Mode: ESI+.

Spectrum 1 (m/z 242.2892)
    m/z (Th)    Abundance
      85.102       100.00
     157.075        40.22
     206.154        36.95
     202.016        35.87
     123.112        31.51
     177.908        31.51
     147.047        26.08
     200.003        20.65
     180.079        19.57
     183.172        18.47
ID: No confident formula. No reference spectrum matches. Retention time: 369 s.

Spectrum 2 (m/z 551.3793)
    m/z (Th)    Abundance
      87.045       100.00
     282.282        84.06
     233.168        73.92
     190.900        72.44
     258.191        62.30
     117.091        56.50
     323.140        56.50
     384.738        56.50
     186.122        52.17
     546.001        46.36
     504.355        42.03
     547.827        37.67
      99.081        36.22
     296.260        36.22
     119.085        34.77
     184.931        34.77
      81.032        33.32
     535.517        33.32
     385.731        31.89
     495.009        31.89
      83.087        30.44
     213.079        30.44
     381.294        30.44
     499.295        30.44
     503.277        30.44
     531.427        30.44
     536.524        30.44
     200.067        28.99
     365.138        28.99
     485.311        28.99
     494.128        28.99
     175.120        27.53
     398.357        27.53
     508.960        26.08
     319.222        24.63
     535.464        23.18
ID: No confident formula. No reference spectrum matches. Retention time: 520 s.

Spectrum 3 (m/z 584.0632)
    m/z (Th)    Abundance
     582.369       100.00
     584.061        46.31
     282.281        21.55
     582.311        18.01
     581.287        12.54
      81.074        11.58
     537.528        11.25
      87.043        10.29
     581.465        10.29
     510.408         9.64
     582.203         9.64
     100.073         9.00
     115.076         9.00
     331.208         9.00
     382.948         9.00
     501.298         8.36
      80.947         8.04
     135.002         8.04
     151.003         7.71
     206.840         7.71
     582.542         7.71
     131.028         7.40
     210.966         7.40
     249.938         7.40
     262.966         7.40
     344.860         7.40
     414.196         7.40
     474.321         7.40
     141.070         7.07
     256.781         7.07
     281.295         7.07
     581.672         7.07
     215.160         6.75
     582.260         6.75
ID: No confident formula. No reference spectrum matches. Retention time: 585 s.

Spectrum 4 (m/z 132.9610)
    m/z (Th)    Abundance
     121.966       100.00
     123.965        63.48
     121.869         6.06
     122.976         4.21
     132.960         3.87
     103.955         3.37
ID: Likely inorganic or metal-containing ion. Retention time: 630 s.

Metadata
Mass spectrometer: maXis
Study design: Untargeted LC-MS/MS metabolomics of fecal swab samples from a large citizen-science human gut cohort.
Run type: blank
Dataset: AmericanGut3K dataset
Accession: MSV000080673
